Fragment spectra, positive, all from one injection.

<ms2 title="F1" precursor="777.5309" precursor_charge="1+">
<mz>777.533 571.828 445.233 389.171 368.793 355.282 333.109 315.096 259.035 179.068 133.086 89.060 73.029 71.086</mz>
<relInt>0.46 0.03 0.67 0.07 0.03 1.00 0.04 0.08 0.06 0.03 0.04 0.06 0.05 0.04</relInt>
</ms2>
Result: C39H78NaO13+; most likely C39H78O13 as [M+Na]+. No structure assigned. Another ion of the same compound would help confirm this. Confidence 0.70. It comes off at 5.9 min.
Peak formulas, by exact mass: m/z 777.533 C39H78NaO13+ precursor; m/z 355.282 C19H40NaO4+; m/z 89.060 C4H9O2+; m/z 73.029 C3H5O2+; m/z 71.086 C5H11+

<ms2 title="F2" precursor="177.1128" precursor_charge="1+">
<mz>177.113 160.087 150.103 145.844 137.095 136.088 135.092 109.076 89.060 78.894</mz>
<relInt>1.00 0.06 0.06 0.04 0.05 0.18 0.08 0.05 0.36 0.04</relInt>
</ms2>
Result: Tentative composition C9H13N4+. A better scan would help confirm this. Confidence 0.64. It comes off at 10.2 min.
Peak formulas, by exact mass: m/z 177.113 C9H13N4+ precursor; m/z 160.087 C9H10N3+; m/z 150.103 C8H12N3+; m/z 137.095 C7H11N3+•; m/z 136.088 C7H10N3+; m/z 135.092 C8H11N2+; m/z 109.076 C6H9N2+

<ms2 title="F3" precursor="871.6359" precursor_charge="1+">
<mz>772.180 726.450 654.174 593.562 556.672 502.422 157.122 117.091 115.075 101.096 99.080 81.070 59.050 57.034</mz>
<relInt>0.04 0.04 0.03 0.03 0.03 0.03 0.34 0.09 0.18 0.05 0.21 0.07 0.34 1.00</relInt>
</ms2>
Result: Low-mass fragments fit 157.122 C9H17O2+, 117.091 C6H13O2+, 115.075 C6H11O2+, 101.096 C6H13O+, 99.080 C6H11O+, 81.070 C6H9+, 59.050 C3H7O+, 57.034 C3H5O+. It comes off at 6.3 min.

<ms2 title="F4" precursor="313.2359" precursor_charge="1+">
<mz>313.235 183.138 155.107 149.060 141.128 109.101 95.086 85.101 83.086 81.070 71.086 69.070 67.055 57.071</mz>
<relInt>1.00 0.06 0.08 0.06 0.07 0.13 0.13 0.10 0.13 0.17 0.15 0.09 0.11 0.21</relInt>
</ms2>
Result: Low-mass fragments fit 155.107 C9H15O2+, 141.128 C9H17O+, 109.101 C8H13+, 95.086 C7H11+, 85.101 C6H13+, 83.086 C6H11+, 81.070 C6H9+, 71.086 C5H11+, 69.070 C5H9+, 67.055 C5H7+. It comes off at 5.3 min.

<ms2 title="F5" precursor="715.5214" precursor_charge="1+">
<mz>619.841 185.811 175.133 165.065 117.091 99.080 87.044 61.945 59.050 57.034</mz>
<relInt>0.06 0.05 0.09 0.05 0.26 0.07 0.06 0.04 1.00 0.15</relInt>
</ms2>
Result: Tentatively PPG (12), CC(O)COC(C)COC(C)COC(C)COC(C)COC(C)COC(C)COC(C)COC(C)COC(C)COC(C)COC(C)CO (C36H74O13, [M+H]+). Likely class: Organooxygen compounds. Confidence 0.69. It comes off at 6.8 min.
Peak formulas, by exact mass: m/z 175.133 C9H19O3+; m/z 117.091 C6H13O2+; m/z 99.080 C6H11O+; m/z 87.044 C4H7O2+; m/z 59.050 C3H7O+; m/z 57.034 C3H5O+
Candidates for C36H74O13 [M+H]+, with the chance of each: PPG (12), CC(O)COC(C)COC(C)COC(C)COC(C)COC(C)COC(C)COC(C)COC(C)COC(C)COC(C)COC(C)CO (0.69); other (0.31)

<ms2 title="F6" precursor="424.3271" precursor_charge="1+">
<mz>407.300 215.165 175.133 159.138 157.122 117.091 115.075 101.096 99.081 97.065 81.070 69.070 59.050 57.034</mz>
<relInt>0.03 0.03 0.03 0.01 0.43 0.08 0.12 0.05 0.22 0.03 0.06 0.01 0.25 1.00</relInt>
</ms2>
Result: Tentatively C=CCOCC(C)OCC(C)OCC(C)OCC(C)OCC(C)OCC(C)O (C21H42O7, [M+NH4]+). Likely class: Organooxygen compounds. Confidence 0.62. It comes off at 4.5 min.
Peak formulas, by exact mass: m/z 157.122 C9H17O2+; m/z 117.091 C6H13O2+; m/z 115.075 C6H11O2+; m/z 101.096 C6H13O+; m/z 99.081 C6H11O+; m/z 81.070 C6H9+; m/z 59.050 C3H7O+; m/z 57.034 C3H5O+
Candidates for C21H42O7 [M+NH4]+, with the chance of each: C=CCOCC(C)OCC(C)OCC(C)OCC(C)OCC(C)OCC(C)O (0.62); C=CCOC(C)COC(C)COC(C)COC(C)COC(C)COC(C)CO (in silico) (0.03); other (0.35)

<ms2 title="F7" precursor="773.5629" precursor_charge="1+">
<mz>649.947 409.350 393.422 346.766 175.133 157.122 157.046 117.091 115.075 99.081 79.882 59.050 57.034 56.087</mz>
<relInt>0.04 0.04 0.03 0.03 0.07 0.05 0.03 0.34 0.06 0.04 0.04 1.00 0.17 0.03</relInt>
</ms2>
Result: Tentatively CC(O)COC(C)COC(C)COC(C)COC(C)COC(C)COC(C)COC(C)COC(C)COC(C)COC(C)COC(C)COC(C)CO or a related isomer (C39H80O14, [M+H]+). Likely class: Organooxygen compounds. Confidence 0.52. It comes off at 7.1 min.
Peak formulas, by exact mass: m/z 175.133 C9H19O3+; m/z 157.122 C9H17O2+; m/z 117.091 C6H13O2+; m/z 115.075 C6H11O2+; m/z 59.050 C3H7O+; m/z 57.034 C3H5O+
Candidates for C39H80O14 [M+H]+, with the chance of each: CC(O)COC(C)COC(C)COC(C)COC(C)COC(C)COC(C)COC(C)COC(C)COC(C)COC(C)COC(C)COC(C)CO (0.44); other (0.56)

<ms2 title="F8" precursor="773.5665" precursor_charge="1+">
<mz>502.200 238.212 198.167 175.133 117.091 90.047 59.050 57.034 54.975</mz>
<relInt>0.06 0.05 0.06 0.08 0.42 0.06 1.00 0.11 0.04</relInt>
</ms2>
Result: Tentatively CC(O)COC(C)COC(C)COC(C)COC(C)COC(C)COC(C)COC(C)COC(C)COC(C)COC(C)COC(C)COC(C)CO or a related isomer (C39H80O14, [M+H]+). Likely class: Organooxygen compounds. Confidence 0.52. It comes off at 6.5 min.
Peak formulas, by exact mass: m/z 175.133 C9H19O3+; m/z 117.091 C6H13O2+; m/z 59.050 C3H7O+; m/z 57.034 C3H5O+
Candidates for C39H80O14 [M+H]+, with the chance of each: CC(O)COC(C)COC(C)COC(C)COC(C)COC(C)COC(C)COC(C)COC(C)COC(C)COC(C)COC(C)COC(C)CO (0.44); other (0.56)

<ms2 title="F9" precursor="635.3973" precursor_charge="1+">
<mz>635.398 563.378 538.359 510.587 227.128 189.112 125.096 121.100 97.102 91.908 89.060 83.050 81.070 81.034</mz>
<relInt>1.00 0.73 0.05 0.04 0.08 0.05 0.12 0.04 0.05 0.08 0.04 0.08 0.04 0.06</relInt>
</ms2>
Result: C30H60NaO12+; most likely C30H60O12 as [M+Na]+. No structure assigned. Another ion of the same compound would help confirm this. Confidence 0.83. It comes off at 4.5 min.
Peak formulas, by exact mass: m/z 635.398 C30H60NaO12+ precursor; m/z 227.128 C12H19O4+; m/z 189.112 C9H17O4+; m/z 125.096 C8H13O+; m/z 97.102 C7H13+; m/z 89.060 C4H9O2+; m/z 83.050 C5H7O+; m/z 81.070 C6H9+; m/z 81.034 C5H5O+

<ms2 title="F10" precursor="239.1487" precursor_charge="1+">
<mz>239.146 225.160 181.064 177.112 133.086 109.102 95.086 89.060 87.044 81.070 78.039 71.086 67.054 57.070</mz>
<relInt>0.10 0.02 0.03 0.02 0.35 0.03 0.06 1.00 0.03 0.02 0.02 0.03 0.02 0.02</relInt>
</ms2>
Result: Likely pentaethylene glycol, OCCOCCOCCOCCOCCO (C10H22O6, [M+H]+). Likely class: Organooxygen compounds. Confidence 0.71. It comes off at 6.1 min.
Peak formulas, by exact mass: m/z 239.146 C10H23O6+ precursor; m/z 133.086 C6H13O3+; m/z 95.086 C7H11+; m/z 89.060 C4H9O2+
Candidates for C10H22O6 [M+H]+, with the chance of each: pentaethylene glycol, OCCOCCOCCOCCOCCO (0.71); other (0.29)

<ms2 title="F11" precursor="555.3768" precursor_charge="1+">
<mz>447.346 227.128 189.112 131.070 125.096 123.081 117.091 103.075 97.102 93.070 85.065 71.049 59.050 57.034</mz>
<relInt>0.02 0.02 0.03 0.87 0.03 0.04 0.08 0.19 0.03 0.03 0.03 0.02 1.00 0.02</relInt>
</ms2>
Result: Low-mass fragments fit 131.070 C6H11O3+, 117.091 C6H13O2+, 103.075 C5H11O2+, 59.050 C3H7O+. Candidate ion formulas, none certain: C31H52N2NaO5+, score 0.09. It comes off at 4.3 min.

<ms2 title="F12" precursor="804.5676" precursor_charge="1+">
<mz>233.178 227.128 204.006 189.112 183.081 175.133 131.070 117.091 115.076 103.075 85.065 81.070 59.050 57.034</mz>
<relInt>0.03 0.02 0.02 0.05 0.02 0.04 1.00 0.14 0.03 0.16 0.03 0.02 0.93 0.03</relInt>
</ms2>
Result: Tentative composition C39H82NO15+. Confidence 0.69. It comes off at 5.2 min.
Peak formulas, by exact mass: m/z 189.112 C9H17O4+; m/z 175.133 C9H19O3+; m/z 131.070 C6H11O3+; m/z 117.091 C6H13O2+; m/z 103.075 C5H11O2+; m/z 59.050 C3H7O+
Candidates for C39H78O15 [M+NH4]+, with the chance of each: CC(O)COC(C)COC(C)COC(C)COC(C)COC(C)COC(C)COC(C)COC(C)COC(C)COC(C)COC(C)COC(C)C(=O)O (in silico) (0.11); CC(O)COC(C)COC(C)COC(C)COC(C)COC(C)COC(C)COC(C)COC(C)COC(C)COC(C)COC(C)COCCC(=O)O (0.06); other (0.83)

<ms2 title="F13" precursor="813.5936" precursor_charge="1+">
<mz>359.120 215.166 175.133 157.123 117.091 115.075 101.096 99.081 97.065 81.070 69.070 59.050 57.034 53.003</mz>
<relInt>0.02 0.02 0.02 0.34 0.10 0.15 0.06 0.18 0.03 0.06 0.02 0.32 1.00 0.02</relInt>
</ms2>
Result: Tentative composition C42H85O14+. Likely class: Organooxygen compounds. Confidence 0.77. It comes off at 6.1 min.
Peak formulas, by exact mass: m/z 157.123 C9H17O2+; m/z 117.091 C6H13O2+; m/z 115.075 C6H11O2+; m/z 101.096 C6H13O+; m/z 99.081 C6H11O+; m/z 81.070 C6H9+; m/z 59.050 C3H7O+; m/z 57.034 C3H5O+
Candidates, with the chance of each: C=CCOCC(C)OCC(C)OCC(C)OCC(C)OCC(C)OCC(C)O as [2M+H]+ (0.12); CC(O)COC(C)COC(C)COC(C)COC(C)COC(C)COC(C)COC(C)COC(C)COC(C)COC(C)COC(C)COC(C)COC(C)CO as [M+H-H2O]+ (0.11); C=CCOC(C)COC(C)COC(C)COC(C)COC(C)COC(C)COC(C)COC(C)COC(C)COC(C)COC(C)COC(C)COC(C)CO as [M+H]+ (in silico) (0.06); C=CCOCC(C)OCC(C)OCC(C)OCC(C)OCC(C)OCC(C)OCC(C)OCC(C)OCC(C)OCC(C)OCC(C)OCC(C)OCC(C)O as [M+H]+ (in silico) (0.05); other (0.66)

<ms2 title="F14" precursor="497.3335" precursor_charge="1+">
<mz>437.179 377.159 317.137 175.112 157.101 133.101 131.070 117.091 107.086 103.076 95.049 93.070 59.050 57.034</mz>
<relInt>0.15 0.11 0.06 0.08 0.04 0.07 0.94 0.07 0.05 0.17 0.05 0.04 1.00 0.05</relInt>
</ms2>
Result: Tentative composition C24H49O10+. A better scan would help confirm this. Confidence 0.83. It comes off at 4.0 min.
Peak formulas, by exact mass: m/z 175.112 C12H15O+; m/z 157.101 C12H13+; m/z 133.101 C10H13+; m/z 131.070 C6H11O3+; m/z 117.091 C6H13O2+; m/z 107.086 C8H11+; m/z 103.076 C5H11O2+; m/z 95.049 C6H7O+; m/z 59.050 C3H7O+; m/z 57.034 C3H5O+
Candidates for C24H48O10 [M+H]+, with the chance of each: CC(O)COC(C)COC(C)COC(C)COC(C)COC(C)COC(C)COC(C)C(=O)O (in silico) (0.13); CC(O)COC(C)COC(C)COC(C)C(=O)OC(C)COC(C)COC(C)COC(C)CO (0.04); CC(O)COC(C)COC(C)COC(C)COC(C)COC(C)COC(C)COCCC(=O)O (0.03); other (0.80)

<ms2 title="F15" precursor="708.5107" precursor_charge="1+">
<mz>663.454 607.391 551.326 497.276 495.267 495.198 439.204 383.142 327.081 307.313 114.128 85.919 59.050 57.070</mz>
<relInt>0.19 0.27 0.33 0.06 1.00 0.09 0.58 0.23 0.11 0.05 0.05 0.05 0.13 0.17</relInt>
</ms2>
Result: Precursor loses C2H7N to 663.454. Low-mass fragments fit 59.050 C3H7O+, 57.070 C4H9+. It comes off at 8.3 min.

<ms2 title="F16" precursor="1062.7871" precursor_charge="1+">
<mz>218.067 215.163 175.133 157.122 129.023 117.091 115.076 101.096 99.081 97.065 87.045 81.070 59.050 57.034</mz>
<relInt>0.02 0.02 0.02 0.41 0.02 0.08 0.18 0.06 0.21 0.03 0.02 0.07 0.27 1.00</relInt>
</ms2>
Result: Low-mass fragments fit 157.122 C9H17O2+, 117.091 C6H13O2+, 115.076 C6H11O2+, 101.096 C6H13O+, 99.081 C6H11O+, 81.070 C6H9+, 59.050 C3H7O+, 57.034 C3H5O+. It comes off at 6.8 min.

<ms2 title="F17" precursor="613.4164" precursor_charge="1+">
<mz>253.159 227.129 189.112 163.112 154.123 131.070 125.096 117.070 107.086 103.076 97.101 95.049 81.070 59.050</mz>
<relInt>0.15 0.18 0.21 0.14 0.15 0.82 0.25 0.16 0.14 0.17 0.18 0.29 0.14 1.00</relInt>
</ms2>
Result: Tentative composition C30H61O12+. Another ion of the same compound would help confirm this. Confidence 0.89. It comes off at 4.5 min.
Peak formulas, by exact mass: m/z 253.159 C18H21O+; m/z 227.129 C12H19O4+; m/z 189.112 C9H17O4+; m/z 163.112 C11H15O+; m/z 131.070 C6H11O3+; m/z 125.096 C8H13O+; m/z 117.070 C9H9+; m/z 107.086 C8H11+; m/z 103.076 C5H11O2+; m/z 97.101 C7H13+; m/z 95.049 C6H7O+; m/z 81.070 C6H9+; m/z 59.050 C3H7O+

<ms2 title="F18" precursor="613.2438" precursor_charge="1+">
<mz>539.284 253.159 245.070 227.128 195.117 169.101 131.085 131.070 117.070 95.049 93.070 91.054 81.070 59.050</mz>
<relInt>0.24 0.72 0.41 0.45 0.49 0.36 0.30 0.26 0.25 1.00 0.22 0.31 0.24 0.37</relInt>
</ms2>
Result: Candidate ion formulas, none certain: C36H37O9+, score 0.57. Top candidate: [M+H]+ of C36H36O9. Under C36H37O9+: main product ions: 253.159 C18H21O+, 227.128 C12H19O4+, 195.117 C15H15+, 169.101 C13H13+, 131.085 C10H11+, 131.070 C6H11O3+, 117.070 C9H9+, 95.049 C6H7O+, 93.070 C7H9+, 91.054 C7H7+, 81.070 C6H9+, 59.050 C3H7O+. It comes off at 4.4 min.

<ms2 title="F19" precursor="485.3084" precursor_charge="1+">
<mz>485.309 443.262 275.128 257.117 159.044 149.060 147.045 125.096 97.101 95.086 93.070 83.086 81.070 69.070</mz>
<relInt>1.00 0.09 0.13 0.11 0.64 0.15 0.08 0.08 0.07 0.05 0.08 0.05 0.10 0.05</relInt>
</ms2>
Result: Tentative composition C24H46NaO8+. Another ion of the same compound would help confirm this. Confidence 0.68. It comes off at 4.9 min.
Peak formulas, by exact mass: m/z 485.309 C24H46NaO8+ precursor; m/z 443.262 C21H40NaO8+; m/z 159.044 C10H7O2+; m/z 149.060 C9H9O2+; m/z 147.045 C9H7O2+; m/z 125.096 C8H13O+; m/z 97.101 C7H13+; m/z 95.086 C7H11+; m/z 93.070 C7H9+; m/z 83.086 C6H11+; m/z 81.070 C6H9+; m/z 69.070 C5H9+

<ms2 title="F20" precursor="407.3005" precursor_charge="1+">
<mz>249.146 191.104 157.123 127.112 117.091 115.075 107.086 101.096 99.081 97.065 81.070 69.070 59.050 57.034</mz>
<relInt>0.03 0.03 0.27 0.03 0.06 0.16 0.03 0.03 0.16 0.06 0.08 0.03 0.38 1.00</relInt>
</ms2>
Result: Tentatively C=CCOCC(C)OCC(C)OCC(C)OCC(C)OCC(C)OCC(C)O (C21H42O7, [M+H]+). Confidence 0.53. It comes off at 4.5 min.
Peak formulas, by exact mass: m/z 157.123 C9H17O2+; m/z 117.091 C6H13O2+; m/z 115.075 C6H11O2+; m/z 99.081 C6H11O+; m/z 97.065 C6H9O+; m/z 81.070 C6H9+; m/z 59.050 C3H7O+; m/z 57.034 C3H5O+
Candidates for C21H42O7 [M+H]+, with the chance of each: C=CCOCC(C)OCC(C)OCC(C)OCC(C)OCC(C)OCC(C)O (0.53); other (0.47)

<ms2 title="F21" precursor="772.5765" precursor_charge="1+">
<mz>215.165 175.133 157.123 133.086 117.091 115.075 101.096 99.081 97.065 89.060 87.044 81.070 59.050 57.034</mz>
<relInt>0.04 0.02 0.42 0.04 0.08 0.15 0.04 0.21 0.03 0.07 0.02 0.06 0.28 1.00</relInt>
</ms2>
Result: C39H82NO13+; most likely C39H78O13 as [M+NH4]+. No structure assigned. Confidence 0.82. It comes off at 5.9 min.
Peak formulas, by exact mass: m/z 215.165 C12H23O3+; m/z 157.123 C9H17O2+; m/z 117.091 C6H13O2+; m/z 115.075 C6H11O2+; m/z 101.096 C6H13O+; m/z 99.081 C6H11O+; m/z 89.060 C4H9O2+; m/z 81.070 C6H9+; m/z 59.050 C3H7O+; m/z 57.034 C3H5O+
Candidates for C39H78O13 [M+NH4]+, with the chance of each: C=CCOCC(C)OCC(C)OCC(C)OCC(C)OCC(C)OCC(C)OCC(C)OCC(C)OCC(C)OCC(C)OCC(C)OCC(C)O (in silico) (0.13); C=CCOC(C)COC(C)COC(C)COC(C)COC(C)COC(C)COC(C)COC(C)COC(C)COC(C)COC(C)COC(C)CO (in silico) (0.06); other (0.81)

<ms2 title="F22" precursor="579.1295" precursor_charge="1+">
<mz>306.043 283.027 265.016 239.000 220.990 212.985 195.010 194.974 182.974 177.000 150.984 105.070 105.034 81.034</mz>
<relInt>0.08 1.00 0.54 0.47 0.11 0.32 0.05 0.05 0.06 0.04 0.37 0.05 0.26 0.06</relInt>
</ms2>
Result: Low-mass fragments fit 105.070 C8H9+, 81.034 C5H5O+. It comes off at 4.9 min.

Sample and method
Source: Homo sapiens
MS platform: Q Exactive
Extract: methanol-water (4:1)
Clinical group: Staphylococcus aureus device infection
Material: saliva swab
Treatment: bacteriophage therapy with antibiotics
Method: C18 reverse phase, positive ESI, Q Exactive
Time: day 1
Title: Bacteriophage
